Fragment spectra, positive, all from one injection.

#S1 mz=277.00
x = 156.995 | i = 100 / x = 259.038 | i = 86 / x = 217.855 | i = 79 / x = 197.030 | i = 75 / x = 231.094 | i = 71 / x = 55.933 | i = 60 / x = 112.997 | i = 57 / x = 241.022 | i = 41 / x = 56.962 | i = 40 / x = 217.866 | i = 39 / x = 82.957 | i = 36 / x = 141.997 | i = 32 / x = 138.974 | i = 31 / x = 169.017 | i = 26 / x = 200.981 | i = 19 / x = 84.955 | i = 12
Reads as inorganic or metal-containing ion. A better scan would help confirm this. Eluted at 334 s.

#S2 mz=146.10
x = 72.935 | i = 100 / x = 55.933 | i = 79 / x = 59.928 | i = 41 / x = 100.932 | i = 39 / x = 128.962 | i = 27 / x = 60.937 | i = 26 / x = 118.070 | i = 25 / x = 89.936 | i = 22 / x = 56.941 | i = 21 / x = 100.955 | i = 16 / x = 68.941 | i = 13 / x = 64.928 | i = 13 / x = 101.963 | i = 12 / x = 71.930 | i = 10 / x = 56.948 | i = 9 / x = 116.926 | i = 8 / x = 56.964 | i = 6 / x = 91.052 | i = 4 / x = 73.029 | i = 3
Reads as inorganic or metal-containing ion. Eluted at 334 s.

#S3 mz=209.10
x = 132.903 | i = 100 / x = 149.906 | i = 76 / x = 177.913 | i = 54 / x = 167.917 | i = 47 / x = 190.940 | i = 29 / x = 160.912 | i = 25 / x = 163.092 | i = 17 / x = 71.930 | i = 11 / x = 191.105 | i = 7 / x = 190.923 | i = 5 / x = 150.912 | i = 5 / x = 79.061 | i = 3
Reads as inorganic or metal-containing ion. Eluted at 335 s.

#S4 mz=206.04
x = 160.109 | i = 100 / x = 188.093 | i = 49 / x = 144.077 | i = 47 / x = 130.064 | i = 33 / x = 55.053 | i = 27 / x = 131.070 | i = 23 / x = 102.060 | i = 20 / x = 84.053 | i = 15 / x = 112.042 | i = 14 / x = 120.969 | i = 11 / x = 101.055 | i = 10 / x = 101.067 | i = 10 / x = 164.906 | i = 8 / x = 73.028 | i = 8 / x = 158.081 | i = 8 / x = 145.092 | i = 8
No annotation. Eluted at 336 s.

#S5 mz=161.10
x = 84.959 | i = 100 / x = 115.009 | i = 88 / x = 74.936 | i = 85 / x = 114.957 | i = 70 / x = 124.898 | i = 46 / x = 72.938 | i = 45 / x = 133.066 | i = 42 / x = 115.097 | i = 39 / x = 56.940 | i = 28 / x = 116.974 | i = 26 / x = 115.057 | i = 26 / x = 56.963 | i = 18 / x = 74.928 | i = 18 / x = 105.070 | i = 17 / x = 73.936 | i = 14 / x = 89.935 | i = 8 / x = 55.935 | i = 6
Reads as inorganic or metal-containing ion. A better scan would help confirm this. Eluted at 334 s.

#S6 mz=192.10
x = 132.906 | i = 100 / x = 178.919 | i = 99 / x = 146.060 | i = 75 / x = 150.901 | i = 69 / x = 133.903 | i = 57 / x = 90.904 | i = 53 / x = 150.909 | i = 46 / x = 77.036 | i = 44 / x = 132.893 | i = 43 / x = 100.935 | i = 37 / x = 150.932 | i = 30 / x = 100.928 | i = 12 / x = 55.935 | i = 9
Reads as inorganic or metal-containing ion. A better scan would help confirm this. Eluted at 336 s.

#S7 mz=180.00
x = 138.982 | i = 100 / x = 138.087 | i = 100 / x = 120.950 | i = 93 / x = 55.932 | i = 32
Reads as inorganic or metal-containing ion. A better scan would help confirm this. Eluted at 335 s.

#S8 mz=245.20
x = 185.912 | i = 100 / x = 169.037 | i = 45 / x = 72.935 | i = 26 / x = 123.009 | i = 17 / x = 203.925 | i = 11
Reads as inorganic or metal-containing ion. A better scan would help confirm this. Eluted at 335 s.

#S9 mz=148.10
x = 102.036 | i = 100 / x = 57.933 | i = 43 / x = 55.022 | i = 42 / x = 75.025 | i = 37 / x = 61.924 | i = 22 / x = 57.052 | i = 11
Reads as inorganic or metal-containing ion. A better scan would help confirm this. Eluted at 336 s.

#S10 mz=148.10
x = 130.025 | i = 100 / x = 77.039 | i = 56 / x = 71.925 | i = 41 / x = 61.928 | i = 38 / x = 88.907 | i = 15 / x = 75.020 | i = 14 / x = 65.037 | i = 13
Reads as inorganic or metal-containing ion. A better scan would help confirm this. Eluted at 333 s.

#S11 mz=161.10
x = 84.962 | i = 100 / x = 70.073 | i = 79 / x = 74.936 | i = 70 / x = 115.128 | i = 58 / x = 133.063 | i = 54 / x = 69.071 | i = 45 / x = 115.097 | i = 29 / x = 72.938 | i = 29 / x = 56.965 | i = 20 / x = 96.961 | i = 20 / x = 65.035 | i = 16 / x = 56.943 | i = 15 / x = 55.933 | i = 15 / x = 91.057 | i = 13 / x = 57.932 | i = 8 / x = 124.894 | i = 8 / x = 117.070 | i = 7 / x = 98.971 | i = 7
Reads as inorganic or metal-containing ion. A better scan would help confirm this. The spectrum may be mixed. Eluted at 336 s.

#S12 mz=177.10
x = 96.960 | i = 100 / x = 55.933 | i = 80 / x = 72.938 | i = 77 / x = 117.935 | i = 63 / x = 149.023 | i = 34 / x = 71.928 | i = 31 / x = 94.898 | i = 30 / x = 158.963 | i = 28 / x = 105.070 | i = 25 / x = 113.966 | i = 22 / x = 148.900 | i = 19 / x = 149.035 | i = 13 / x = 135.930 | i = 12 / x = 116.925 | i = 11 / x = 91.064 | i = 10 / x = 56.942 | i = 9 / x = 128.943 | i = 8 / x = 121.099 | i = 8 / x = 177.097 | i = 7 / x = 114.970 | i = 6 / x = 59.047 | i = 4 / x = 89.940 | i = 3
Reads as inorganic or metal-containing ion. Eluted at 334 s.

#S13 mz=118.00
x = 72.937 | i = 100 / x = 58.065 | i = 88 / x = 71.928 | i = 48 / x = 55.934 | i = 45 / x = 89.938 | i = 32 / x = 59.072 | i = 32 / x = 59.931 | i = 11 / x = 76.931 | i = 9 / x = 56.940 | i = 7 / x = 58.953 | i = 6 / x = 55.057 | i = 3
Reads as inorganic or metal-containing ion. Eluted at 334 s.

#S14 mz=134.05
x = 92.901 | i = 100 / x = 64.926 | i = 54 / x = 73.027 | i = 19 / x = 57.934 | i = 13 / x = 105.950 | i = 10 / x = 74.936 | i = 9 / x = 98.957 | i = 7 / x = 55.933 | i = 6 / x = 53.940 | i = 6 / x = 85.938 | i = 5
Reads as inorganic or metal-containing ion. A better scan would help confirm this. Eluted at 336 s.

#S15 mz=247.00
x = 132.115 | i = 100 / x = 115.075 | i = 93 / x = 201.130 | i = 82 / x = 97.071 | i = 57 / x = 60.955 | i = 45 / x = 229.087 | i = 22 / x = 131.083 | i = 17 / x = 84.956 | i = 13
Reads as inorganic or metal-containing ion. A better scan would help confirm this. Eluted at 335 s.

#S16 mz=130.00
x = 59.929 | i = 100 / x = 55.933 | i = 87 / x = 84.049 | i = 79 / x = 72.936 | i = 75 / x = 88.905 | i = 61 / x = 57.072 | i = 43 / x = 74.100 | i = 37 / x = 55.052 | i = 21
Reads as inorganic or metal-containing ion. Eluted at 334 s.

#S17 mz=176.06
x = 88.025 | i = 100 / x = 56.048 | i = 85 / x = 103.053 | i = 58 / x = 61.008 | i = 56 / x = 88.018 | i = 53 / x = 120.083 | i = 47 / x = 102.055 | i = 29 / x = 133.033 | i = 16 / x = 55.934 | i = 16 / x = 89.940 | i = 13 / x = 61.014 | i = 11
Reads as inorganic or metal-containing ion. A better scan would help confirm this. Eluted at 335 s.

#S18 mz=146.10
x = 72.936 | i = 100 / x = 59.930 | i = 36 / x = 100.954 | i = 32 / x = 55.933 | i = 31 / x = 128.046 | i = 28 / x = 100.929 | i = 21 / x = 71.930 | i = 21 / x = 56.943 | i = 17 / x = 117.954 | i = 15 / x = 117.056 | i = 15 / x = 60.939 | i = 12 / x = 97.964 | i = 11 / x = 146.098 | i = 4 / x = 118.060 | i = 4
Reads as inorganic or metal-containing ion. Eluted at 336 s.

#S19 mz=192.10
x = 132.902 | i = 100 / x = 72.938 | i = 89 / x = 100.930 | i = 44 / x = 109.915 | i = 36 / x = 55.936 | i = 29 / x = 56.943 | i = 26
Reads as inorganic or metal-containing ion. Eluted at 334 s.

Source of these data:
Species: Mus musculus
Instrument: ABI Sciex 5600 TripleTOF
Genotype: wild type
Material: serum
Treatment: PCB126
Sample: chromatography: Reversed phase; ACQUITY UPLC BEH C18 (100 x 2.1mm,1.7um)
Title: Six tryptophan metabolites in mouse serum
